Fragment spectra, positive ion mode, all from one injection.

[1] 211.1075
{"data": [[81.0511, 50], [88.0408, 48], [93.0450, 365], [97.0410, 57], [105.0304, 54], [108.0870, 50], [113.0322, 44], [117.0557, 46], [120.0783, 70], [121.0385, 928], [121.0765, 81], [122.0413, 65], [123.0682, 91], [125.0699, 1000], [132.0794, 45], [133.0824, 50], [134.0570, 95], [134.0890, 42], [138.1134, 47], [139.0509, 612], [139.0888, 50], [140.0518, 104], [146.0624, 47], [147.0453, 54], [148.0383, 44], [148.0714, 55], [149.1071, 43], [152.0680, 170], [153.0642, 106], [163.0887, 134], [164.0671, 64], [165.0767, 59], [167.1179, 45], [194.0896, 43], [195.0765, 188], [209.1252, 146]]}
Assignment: Ion formula probably C10H15N2O3+. (p = 0.84). Observed at 0.4 min.
Fragment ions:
93.0450 C5H5N2+
121.0385 C6H5N2O+ (C4H10O2 lost)
121.0765 C7H9N2+ (C3H6O3 lost)
125.0699 C6H9N2O+ (C4H6O2 lost)
148.0383 C8H6NO2+ (C2H9NO lost)
149.1071 C9H13N2+ (CH2O3 lost)
167.1179 C9H15N2O+ (CO2 lost)
195.0765 C9H11N2O3+ (CH4 lost)

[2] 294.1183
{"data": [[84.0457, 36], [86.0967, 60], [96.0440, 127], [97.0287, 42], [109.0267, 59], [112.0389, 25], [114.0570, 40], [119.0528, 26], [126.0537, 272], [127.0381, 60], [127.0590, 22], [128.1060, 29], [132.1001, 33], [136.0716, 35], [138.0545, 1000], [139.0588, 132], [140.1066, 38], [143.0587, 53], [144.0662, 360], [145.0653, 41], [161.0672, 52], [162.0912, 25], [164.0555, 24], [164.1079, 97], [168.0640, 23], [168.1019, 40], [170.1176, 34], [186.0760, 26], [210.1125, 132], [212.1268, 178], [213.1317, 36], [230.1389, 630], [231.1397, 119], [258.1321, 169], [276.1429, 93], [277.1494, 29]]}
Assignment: Likely N-Acetylmuramic Acid, CC(=O)NC1C(O)OC(CO)C(O)C1OC(C)C(=O)O or a close isomer (C11H19NO8, [M+H]+). Observed at 0.4 min.

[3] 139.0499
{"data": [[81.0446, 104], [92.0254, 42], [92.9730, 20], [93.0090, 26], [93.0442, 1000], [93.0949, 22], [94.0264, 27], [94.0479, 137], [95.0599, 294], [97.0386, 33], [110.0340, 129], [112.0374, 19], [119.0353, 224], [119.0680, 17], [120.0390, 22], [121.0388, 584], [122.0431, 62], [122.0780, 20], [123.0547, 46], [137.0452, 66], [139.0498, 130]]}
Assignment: Likely Urocanic acid, O=C(O)C=Cc1cnc[nH]1 (C6H6N2O2, [M+H]+). Class: Azoles. (p = 0.82). Observed at 0.3 min.
Fragment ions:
81.0446 C4H5N2+ (C2H2O2 lost)
93.0442 C5H5N2+ (CH2O2 lost)
95.0599 C5H7N2+ (CO2 lost)
121.0388 C6H5N2O+ (H2O lost)
Ranked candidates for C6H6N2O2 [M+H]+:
82% Urocanic acid, O=C(O)C=Cc1cnc[nH]1
6% 2-(1H-pyrimidin-6-ylidene)acetic acid, O=C(O)C=C1C=CN=CN1
12% something else

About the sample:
Source: Mus musculus
Instrument: impact
Extract: methanol-water (1:1)
Method: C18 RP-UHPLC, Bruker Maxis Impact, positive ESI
Material: caecum tissue
Health: healthy
Study: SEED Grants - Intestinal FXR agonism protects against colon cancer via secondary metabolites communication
Keywords: SEED Grants, Mouse, GNPS, Metabolomics
